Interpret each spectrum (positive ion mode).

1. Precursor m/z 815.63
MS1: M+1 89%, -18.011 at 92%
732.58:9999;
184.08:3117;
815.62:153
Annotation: Ion formula probably C45H88N2O8P+. Eluted at 1.0 min.

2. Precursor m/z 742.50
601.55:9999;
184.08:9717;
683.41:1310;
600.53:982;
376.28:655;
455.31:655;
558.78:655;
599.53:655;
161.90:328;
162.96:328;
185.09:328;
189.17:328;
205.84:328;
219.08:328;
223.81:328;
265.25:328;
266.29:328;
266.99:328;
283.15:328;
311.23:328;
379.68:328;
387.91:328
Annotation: Ion formula probably C40H73NO9P+. Eluted at 1.1 min.

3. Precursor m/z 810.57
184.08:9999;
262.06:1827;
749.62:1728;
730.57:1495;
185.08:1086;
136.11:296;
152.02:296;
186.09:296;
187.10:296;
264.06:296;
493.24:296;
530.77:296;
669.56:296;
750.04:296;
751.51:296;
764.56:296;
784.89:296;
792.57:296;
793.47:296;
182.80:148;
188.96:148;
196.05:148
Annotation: Ion formula probably C45H81NO9P+. Eluted at 1.8 min.

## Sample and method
Organism or sample type: Homo sapiens
Mass spectrometer: ABI Sciex 6600 TripleTOF
Study design: Untargeted metabolomics of MCF-7 breast cancer cells comparing control cells with YEATS4 knockdown cells. The study tests how this histone crotonylation reader affects fatty acid metabolism. Pooled QC samples were also run.
Material: breast cancer cells
Genotype: wild type
Strain: MCF-7
Run details: chromatography: Reversed phase; ACQUITY UPLC BEH Amide (100 x 2.1mm,1.7um)
Dataset: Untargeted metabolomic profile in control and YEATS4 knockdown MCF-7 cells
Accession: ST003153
